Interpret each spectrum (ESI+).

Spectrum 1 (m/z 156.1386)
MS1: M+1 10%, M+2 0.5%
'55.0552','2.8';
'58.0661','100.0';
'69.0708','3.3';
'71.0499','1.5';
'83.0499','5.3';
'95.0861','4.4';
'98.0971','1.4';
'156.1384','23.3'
Likely Triacetonamine, CC1(C)CC(=O)CC(C)(C)N1 (C9H17NO, [M+H]+). Class: Piperidines. It comes off at 1179 s. Collision energy 40.
Peak assignments: 156.1384 C9H18NO+ precursor | 95.0861 C7H11+ (loss of C2H7NO) | 83.0499 C5H7O+ (loss of C4H11N) | 58.0661 C3H8N+ (loss of C6H10O)
Chance of each structure for C9H17NO [M+H]+: Triacetonamine, CC1(C)CC(=O)CC(C)(C)N1 85% | other 15%

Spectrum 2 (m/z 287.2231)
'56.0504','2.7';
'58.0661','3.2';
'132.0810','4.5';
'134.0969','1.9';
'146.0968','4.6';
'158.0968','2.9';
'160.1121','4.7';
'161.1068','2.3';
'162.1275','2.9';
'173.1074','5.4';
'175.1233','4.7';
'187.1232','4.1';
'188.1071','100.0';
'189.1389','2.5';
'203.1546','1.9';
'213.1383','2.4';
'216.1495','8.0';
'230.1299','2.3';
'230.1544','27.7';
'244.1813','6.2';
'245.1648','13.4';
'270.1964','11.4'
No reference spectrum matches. No formula scored well. The spectrum may be mixed. It comes off at 1143 s. Collision energy 40.

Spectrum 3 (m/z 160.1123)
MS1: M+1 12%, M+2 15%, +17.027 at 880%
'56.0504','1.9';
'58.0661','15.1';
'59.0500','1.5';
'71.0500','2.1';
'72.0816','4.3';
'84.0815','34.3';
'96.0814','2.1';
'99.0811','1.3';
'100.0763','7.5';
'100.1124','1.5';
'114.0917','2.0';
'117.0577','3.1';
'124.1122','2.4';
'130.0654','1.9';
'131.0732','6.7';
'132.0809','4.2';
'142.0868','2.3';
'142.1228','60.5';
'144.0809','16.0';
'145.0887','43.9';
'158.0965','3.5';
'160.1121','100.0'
Likely formula C11H13N ([M+H]+, ion C11H14N+). It comes off at 1144 s. Collision energy 40.
Peak assignments: 160.1121 C11H14N+ precursor | 145.0887 C10H11N+• | 144.0809 C10H10N+ (loss of CH4) | 132.0809 C9H10N+ (loss of C2H4) | 131.0732 C9H9N+• | 84.0815 C5H10N+ (loss of C6H4) | 72.0816 C4H10N+ (loss of C7H4) | 58.0661 C3H8N+ (loss of C8H6)

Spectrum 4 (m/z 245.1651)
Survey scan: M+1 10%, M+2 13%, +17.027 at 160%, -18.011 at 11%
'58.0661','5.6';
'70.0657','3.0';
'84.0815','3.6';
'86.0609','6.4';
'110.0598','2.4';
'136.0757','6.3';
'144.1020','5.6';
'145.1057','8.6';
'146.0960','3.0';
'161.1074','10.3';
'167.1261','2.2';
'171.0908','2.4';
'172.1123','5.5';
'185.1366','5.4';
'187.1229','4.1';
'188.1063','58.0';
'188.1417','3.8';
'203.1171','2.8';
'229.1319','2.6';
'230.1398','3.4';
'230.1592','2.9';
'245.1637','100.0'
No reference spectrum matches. No formula scored well. By mass alone: 86.0609 C4H8NO+, 84.0815 C5H10N+, 70.0657 C4H8N+. It comes off at 1178 s. Collision energy 40.

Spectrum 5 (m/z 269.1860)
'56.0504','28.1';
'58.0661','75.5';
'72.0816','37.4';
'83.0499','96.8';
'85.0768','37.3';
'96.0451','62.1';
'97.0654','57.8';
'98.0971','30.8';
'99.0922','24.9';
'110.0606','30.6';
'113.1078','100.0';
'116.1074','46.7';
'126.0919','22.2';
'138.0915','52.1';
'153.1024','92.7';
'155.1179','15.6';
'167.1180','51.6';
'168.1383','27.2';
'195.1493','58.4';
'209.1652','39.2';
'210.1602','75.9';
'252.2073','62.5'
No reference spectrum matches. No formula scored well. Losses from the precursor: C2H4O2 to 209.1652. By mass alone: 126.0919 C7H12NO+, 116.1074 C6H14NO+, 113.1078 C6H13N2+, 110.0606 C6H8NO+, 99.0922 C5H11N2+, 98.0971 C6H12N+, 97.0654 C6H9O+, 96.0451 C5H6NO+, 85.0768 C4H9N2+, 83.0499 C5H7O+, 72.0816 C4H10N+. The spectrum may be mixed. It comes off at 1134 s. Collision energy 40.

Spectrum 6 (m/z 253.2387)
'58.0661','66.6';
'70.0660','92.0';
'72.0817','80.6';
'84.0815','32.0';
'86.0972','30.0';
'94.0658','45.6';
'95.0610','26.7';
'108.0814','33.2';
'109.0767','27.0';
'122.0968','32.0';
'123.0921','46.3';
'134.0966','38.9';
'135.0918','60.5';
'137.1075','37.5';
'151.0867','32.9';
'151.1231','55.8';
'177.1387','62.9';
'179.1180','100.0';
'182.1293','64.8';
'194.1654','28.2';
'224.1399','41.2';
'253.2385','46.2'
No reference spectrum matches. No formula scored well. By mass alone: 137.1075 C8H13N2+, 123.0921 C7H11N2+, 109.0767 C6H9N2+, 108.0814 C7H10N+, 95.0610 C5H7N2+, 94.0658 C6H8N+, 86.0972 C5H12N+, 84.0815 C5H10N+, 72.0817 C4H10N+, 70.0660 C4H8N+. Commonly read as 86.0972 (leucine or isoleucine immonium), 84.0815 (lysine or pipecolate immonium), 70.0660 (proline immonium), though other structures fit. The spectrum may be mixed. It comes off at 1147 s. Collision energy 40.

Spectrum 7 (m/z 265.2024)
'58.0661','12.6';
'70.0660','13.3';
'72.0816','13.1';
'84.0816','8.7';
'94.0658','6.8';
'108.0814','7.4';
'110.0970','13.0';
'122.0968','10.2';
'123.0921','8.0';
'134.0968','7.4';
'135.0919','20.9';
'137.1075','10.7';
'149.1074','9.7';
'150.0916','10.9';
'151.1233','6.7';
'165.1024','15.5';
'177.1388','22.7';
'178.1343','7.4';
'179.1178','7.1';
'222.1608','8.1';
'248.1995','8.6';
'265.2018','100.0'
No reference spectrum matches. No formula scored well. By mass alone: 151.1233 C9H15N2+, 137.1075 C8H13N2+, 123.0921 C7H11N2+, 110.0970 C7H12N+, 108.0814 C7H10N+, 94.0658 C6H8N+, 84.0816 C5H10N+, 72.0816 C4H10N+, 70.0660 C4H8N+. Commonly read as 84.0816 (lysine or pipecolate immonium), 70.0660 (proline immonium), though other structures fit. The spectrum may be mixed. It comes off at 1133 s. Collision energy 40.

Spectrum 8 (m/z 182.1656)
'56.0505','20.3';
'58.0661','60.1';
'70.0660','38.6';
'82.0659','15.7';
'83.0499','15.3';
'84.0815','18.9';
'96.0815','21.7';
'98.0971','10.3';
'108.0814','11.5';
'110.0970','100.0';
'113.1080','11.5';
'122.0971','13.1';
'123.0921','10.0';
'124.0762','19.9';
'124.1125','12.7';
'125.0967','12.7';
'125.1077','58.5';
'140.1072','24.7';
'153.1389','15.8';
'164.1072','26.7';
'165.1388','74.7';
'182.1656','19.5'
Likely formula C10H19N3 ([M+H]+, ion C10H20N3+). The spectrum may be mixed. It comes off at 1138 s. Collision energy 40.
Peak assignments: 182.1656 C10H20N3+ precursor | 165.1388 C10H17N2+ (loss of NH3) | 153.1389 C9H17N2+ (loss of CH3N) | 125.1077 C7H13N2+ (loss of C3H7N) | 124.1125 C8H14N+ (loss of C2H6N2) | 123.0921 C7H11N2+ (loss of C3H9N) | 113.1080 C6H13N2+ (loss of C4H7N) | 110.0970 C7H12N+ (loss of C3H8N2) | 108.0814 C7H10N+ (loss of C3H10N2) | 98.0971 C6H12N+ (loss of C4H8N2) | 96.0815 C6H10N+ (loss of C4H10N2) | 84.0815 C5H10N+ (loss of C5H10N2) | 82.0659 C5H8N+ (loss of C5H12N2) | 70.0660 C4H8N+ (loss of C6H12N2) | 58.0661 C3H8N+ (loss of C7H12N2) | 56.0505 C3H6N+ (loss of C7H14N2)

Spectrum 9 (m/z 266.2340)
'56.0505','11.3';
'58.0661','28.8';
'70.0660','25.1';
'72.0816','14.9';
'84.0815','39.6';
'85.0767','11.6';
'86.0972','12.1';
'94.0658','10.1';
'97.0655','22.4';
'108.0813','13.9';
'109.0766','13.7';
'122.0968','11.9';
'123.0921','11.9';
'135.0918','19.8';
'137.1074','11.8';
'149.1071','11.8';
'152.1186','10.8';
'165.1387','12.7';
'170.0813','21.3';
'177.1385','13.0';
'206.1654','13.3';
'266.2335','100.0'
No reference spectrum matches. No formula scored well. By mass alone: 152.1186 C8H14N3+, 123.0921 C7H11N2+, 109.0766 C6H9N2+, 85.0767 C4H9N2+. The spectrum may be mixed. It comes off at 1176 s. Collision energy 40.

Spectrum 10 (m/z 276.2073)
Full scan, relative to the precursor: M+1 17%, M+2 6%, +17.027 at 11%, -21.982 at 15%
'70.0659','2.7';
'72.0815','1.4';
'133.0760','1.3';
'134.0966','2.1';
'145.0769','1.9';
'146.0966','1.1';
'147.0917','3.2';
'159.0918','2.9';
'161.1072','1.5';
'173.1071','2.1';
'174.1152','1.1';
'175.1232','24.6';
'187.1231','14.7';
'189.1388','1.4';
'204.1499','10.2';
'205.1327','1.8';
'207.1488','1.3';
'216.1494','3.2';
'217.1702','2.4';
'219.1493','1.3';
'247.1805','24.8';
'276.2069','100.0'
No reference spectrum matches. No formula scored well. By mass alone: 145.0769 C9H9N2+, 72.0815 C4H10N+, 70.0659 C4H8N+. It comes off at 1151 s. Collision energy 40.

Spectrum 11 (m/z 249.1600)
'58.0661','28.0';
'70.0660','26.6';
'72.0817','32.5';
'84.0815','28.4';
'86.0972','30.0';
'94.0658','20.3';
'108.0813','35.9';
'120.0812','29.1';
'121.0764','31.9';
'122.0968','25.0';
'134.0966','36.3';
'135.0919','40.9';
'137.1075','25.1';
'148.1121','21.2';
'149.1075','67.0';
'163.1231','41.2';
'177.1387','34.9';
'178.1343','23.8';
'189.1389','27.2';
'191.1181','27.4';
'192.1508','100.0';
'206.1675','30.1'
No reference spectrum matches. No formula scored well. By mass alone: 137.1075 C8H13N2+, 121.0764 C7H9N2+, 108.0813 C7H10N+, 94.0658 C6H8N+, 86.0972 C5H12N+, 84.0815 C5H10N+, 72.0817 C4H10N+, 70.0660 C4H8N+. Commonly read as 86.0972 (leucine or isoleucine immonium), 84.0815 (lysine or pipecolate immonium), 70.0660 (proline immonium), though other structures fit. The spectrum may be mixed. It comes off at 1132 s. Collision energy 40.

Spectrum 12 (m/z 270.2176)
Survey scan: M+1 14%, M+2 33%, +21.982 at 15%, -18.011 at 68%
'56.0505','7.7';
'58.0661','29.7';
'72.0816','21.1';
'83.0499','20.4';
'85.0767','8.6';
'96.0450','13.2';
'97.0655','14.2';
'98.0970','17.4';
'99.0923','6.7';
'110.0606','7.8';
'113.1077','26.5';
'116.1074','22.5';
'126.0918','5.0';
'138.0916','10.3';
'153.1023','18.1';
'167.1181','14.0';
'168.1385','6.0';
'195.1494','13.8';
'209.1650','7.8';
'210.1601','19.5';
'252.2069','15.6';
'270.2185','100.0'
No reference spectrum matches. No formula scored well. Losses from the precursor: H2O to 252.2069. By mass alone: 126.0918 C7H12NO+, 116.1074 C6H14NO+, 113.1077 C6H13N2+, 110.0606 C6H8NO+, 99.0923 C5H11N2+, 98.0970 C6H12N+, 97.0655 C6H9O+, 96.0450 C5H6NO+, 85.0767 C4H9N2+, 83.0499 C5H7O+, 72.0816 C4H10N+. It comes off at 1185 s. Collision energy 40.

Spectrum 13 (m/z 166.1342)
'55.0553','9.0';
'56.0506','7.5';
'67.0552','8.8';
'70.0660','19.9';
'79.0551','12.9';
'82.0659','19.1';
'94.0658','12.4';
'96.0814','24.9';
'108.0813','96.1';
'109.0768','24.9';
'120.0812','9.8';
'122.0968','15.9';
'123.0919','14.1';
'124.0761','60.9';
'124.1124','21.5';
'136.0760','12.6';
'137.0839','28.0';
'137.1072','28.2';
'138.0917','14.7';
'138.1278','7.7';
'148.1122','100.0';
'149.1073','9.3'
Likely formula C9H15N3 ([M+H]+, ion C9H16N3+). The spectrum may be mixed. It comes off at 1171 s. Collision energy 40.
Peak assignments: 149.1073 C9H13N2+ (loss of NH3) | 137.1072 C8H13N2+ (loss of CH3N) | 124.1124 C8H14N+ (loss of CH2N2) | 123.0919 C7H11N2+ (loss of C2H5N) | 109.0768 C6H9N2+ (loss of C3H7N) | 108.0813 C7H10N+ (loss of C2H6N2) | 96.0814 C6H10N+ (loss of C3H6N2) | 94.0658 C6H8N+ (loss of C3H8N2) | 82.0659 C5H8N+ (loss of C4H8N2) | 79.0551 C6H7+ (loss of C3H9N3) | 70.0660 C4H8N+ (loss of C5H8N2) | 67.0552 C5H7+ (loss of C4H9N3) | 56.0506 C3H6N+ (loss of C6H10N2) | 55.0553 C4H7+ (loss of C5H9N3)

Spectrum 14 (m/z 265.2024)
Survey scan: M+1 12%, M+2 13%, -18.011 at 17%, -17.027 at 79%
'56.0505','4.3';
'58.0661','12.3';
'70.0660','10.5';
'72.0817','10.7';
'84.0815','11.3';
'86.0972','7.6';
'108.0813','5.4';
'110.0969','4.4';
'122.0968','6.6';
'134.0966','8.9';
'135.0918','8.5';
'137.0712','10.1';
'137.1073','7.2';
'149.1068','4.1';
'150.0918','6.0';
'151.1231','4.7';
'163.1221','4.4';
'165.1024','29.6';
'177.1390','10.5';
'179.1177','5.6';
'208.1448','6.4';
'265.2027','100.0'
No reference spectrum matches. No formula scored well. By mass alone: 150.0918 C9H12NO+, 110.0969 C7H12N+, 108.0813 C7H10N+, 86.0972 C5H12N+, 84.0815 C5H10N+, 72.0817 C4H10N+, 70.0660 C4H8N+. Commonly read as 86.0972 (leucine or isoleucine immonium), 84.0815 (lysine or pipecolate immonium), 70.0660 (proline immonium), though other structures fit. It comes off at 1175 s. Collision energy 40.

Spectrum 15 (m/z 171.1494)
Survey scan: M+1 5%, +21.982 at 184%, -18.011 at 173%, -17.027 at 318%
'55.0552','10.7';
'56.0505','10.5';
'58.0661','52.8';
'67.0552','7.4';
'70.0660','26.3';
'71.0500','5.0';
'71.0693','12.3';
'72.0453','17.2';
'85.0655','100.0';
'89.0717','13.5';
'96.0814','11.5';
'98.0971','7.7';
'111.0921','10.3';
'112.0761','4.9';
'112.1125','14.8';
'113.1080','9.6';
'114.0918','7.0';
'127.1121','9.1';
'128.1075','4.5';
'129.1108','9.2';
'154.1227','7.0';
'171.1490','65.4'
Likely formula C9H18N2O ([M+H]+, ion C9H19N2O+). It comes off at 1135 s. Collision energy 40.
Peak assignments: 171.1490 C9H19N2O+ precursor | 154.1227 C9H16NO+ (loss of NH3) | 128.1075 C7H14NO+ (loss of C2H5N) | 127.1121 C8H15O+ (loss of CH4N2) | 114.0918 C6H12NO+ (loss of C3H7N) | 113.1080 C6H13N2+ (loss of C3H6O) | 112.1125 C7H14N+ (loss of C2H5NO) | 112.0761 C6H10NO+ (loss of C3H9N) | 111.0921 C6H11N2+ (loss of C3H8O) | 98.0971 C6H12N+ (loss of C3H7NO) | 96.0814 C6H10N+ (loss of C3H9NO) | 89.0717 C3H9N2O+ (loss of C6H10) | 85.0655 C5H9O+ (loss of C4H10N2) | 72.0453 C3H6NO+ (loss of C6H13N) | 71.0500 C4H7O+ (loss of C5H12N2) | 70.0660 C4H8N+ (loss of C5H11NO) | 67.0552 C5H7+ (loss of C4H12N2O) | 58.0661 C3H8N+ (loss of C6H11NO) | 56.0505 C3H6N+ (loss of C6H13NO) | 55.0552 C4H7+ (loss of C5H12N2O)

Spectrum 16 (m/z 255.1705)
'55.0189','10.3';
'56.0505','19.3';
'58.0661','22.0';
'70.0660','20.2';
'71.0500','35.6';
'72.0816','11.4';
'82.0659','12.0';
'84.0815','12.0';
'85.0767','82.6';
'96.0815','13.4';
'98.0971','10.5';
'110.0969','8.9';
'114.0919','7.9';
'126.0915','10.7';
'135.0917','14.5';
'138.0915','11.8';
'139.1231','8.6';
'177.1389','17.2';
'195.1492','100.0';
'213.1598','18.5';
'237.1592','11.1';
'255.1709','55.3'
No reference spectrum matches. No formula scored well. Losses from the precursor: C2H4O2 to 195.1492. By mass alone: 114.0919 C6H12NO+, 110.0969 C7H12N+, 98.0971 C6H12N+, 96.0815 C6H10N+, 85.0767 C4H9N2+, 84.0815 C5H10N+, 82.0659 C5H8N+, 72.0816 C4H10N+, 71.0500 C4H7O+, 70.0660 C4H8N+. Commonly read as 70.0660 (proline immonium), though other structures fit. The spectrum may be mixed. It comes off at 1131 s. Collision energy 40.

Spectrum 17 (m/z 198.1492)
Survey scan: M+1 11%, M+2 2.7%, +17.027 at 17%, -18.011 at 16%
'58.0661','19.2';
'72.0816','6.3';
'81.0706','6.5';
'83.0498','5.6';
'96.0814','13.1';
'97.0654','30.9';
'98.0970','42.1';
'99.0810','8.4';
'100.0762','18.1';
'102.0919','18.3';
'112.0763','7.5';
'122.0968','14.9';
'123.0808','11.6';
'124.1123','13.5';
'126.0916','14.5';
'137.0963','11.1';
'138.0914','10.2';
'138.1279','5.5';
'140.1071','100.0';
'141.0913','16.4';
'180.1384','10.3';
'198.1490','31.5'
Likely formula C11H19NO2 ([M+H]+, ion C11H20NO2+). It comes off at 1127 s. Collision energy 40.
Peak assignments: 198.1490 C11H20NO2+ precursor | 180.1384 C11H18NO+ (loss of H2O) | 141.0913 C8H13O2+ (loss of C3H7N) | 140.1071 C8H14NO+ (loss of C3H6O) | 138.1279 C9H16N+ (loss of C2H4O2) | 138.0914 C8H12NO+ (loss of C3H8O) | 137.0963 C9H13O+ (loss of C2H7NO) | 126.0916 C7H12NO+ (loss of C4H8O) | 124.1123 C8H14N+ (loss of C3H6O2) | 123.0808 C8H11O+ (loss of C3H9NO) | 112.0763 C6H10NO+ (loss of C5H10O) | 102.0919 C5H12NO+ (loss of C6H8O) | 100.0762 C5H10NO+ (loss of C6H10O) | 99.0810 C6H11O+ (loss of C5H9NO) | 98.0970 C6H12N+ (loss of C5H8O2) | 97.0654 C6H9O+ (loss of C5H11NO) | 96.0814 C6H10N+ (loss of C5H10O2) | 83.0498 C5H7O+ (loss of C6H13NO) | 81.0706 C6H9+ (loss of C5H11NO2) | 72.0816 C4H10N+ (loss of C7H10O2) | 58.0661 C3H8N+ (loss of C8H12O2)

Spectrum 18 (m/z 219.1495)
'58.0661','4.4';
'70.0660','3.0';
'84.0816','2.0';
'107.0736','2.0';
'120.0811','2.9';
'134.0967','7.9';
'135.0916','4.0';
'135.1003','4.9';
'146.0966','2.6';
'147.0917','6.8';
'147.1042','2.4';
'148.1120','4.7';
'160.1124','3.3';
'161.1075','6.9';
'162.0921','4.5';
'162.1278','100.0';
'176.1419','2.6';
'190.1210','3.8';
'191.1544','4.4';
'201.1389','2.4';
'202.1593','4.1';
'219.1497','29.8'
Likely formula C13H18N2O ([M+H]+, ion C13H19N2O+). The spectrum may be mixed. It comes off at 1146 s. Collision energy 40.
Peak assignments: 219.1497 C13H19N2O+ precursor | 191.1544 C12H19N2+ (loss of CO) | 162.1278 C11H16N+ (loss of C2H3NO) | 162.0921 C10H12NO+ (loss of C3H7N) | 161.1075 C10H13N2+ (loss of C3H6O) | 148.1120 C10H14N+ (loss of C3H5NO) | 147.0917 C9H11N2+ (loss of C4H8O) | 58.0661 C3H8N+ (loss of C10H11NO)

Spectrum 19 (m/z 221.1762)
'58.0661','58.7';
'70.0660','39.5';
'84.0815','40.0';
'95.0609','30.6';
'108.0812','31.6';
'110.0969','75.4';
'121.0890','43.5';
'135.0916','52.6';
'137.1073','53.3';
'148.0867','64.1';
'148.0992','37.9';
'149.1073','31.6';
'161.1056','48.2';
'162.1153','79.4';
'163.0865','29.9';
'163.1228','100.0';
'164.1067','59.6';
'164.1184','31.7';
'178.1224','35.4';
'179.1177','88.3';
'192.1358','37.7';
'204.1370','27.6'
Ion formula C12H21N4+; adduct and structure open. Another ion of the same compound would help confirm this. The spectrum may be mixed. It comes off at 1180 s. Collision energy 40.
Peak assignments: 178.1224 C9H14N4+• | 164.1184 C9H14N3+ (loss of C3H7N) | 164.1067 C8H12N4+• | 162.1153 C10H14N2+• | 149.1073 C9H13N2+ (loss of C3H8N2) | 137.1073 C8H13N2+ (loss of C4H8N2) | 121.0890 C8H11N+• | 110.0969 C7H12N+ (loss of C5H9N3) | 108.0812 C7H10N+ (loss of C5H11N3) | 95.0609 C5H7N2+ (loss of C7H14N2) | 84.0815 C5H10N+ (loss of C7H11N3) | 70.0660 C4H8N+ (loss of C8H13N3) | 58.0661 C3H8N+ (loss of C9H13N3)

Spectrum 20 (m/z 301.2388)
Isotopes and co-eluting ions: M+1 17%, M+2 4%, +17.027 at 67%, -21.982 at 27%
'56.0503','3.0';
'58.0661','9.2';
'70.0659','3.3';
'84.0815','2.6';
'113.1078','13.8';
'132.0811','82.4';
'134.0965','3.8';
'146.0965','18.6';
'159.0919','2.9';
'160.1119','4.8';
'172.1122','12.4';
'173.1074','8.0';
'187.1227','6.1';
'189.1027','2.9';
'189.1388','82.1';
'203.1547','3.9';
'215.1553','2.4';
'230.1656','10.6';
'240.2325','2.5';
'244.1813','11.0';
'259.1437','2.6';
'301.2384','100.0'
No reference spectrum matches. No formula scored well. By mass alone: 132.0811 C9H10N+, 113.1078 C6H13N2+. It comes off at 1131 s. Collision energy 40.

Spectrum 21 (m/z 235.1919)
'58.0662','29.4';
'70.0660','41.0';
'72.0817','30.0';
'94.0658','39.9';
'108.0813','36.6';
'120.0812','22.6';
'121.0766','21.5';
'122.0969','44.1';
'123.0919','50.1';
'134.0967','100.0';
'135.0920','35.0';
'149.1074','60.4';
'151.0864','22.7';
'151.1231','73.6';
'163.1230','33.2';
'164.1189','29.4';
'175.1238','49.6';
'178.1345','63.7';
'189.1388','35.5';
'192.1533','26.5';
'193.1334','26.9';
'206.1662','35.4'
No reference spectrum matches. No formula scored well. By mass alone: 164.1189 C9H14N3+, 123.0919 C7H11N2+, 121.0766 C7H9N2+, 108.0813 C7H10N+, 94.0658 C6H8N+, 72.0817 C4H10N+, 70.0660 C4H8N+. Commonly read as 70.0660 (proline immonium), though other structures fit. The spectrum may be mixed. It comes off at 1134 s. Collision energy 40.

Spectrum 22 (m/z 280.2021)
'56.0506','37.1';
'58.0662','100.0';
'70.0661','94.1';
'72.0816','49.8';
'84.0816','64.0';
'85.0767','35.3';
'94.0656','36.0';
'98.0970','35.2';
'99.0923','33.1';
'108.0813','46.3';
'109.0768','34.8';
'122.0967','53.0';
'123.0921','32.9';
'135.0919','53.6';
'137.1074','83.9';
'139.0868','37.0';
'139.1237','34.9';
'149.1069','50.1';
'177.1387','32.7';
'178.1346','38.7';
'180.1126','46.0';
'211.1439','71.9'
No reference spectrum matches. No formula scored well. By mass alone: 139.1237 C8H15N2+, 123.0921 C7H11N2+, 109.0768 C6H9N2+, 108.0813 C7H10N+, 99.0923 C5H11N2+, 98.0970 C6H12N+, 94.0656 C6H8N+, 85.0767 C4H9N2+, 84.0816 C5H10N+, 72.0816 C4H10N+, 70.0661 C4H8N+. Commonly read as 84.0816 (lysine or pipecolate immonium), 70.0661 (proline immonium), though other structures fit. The spectrum may be mixed. It comes off at 1171 s. Collision energy 40.

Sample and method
Species: Mus musculus
MS platform: Thermo Q Exactive Plus Orbitrap
Sample: method: positive ion mode, reversed phase C18; time: 8 weeks post-surgery; genotype: Fgf21 floxed control (wild type); treatment: transverse aortic constriction; material: heart; surgery: TAC
Project: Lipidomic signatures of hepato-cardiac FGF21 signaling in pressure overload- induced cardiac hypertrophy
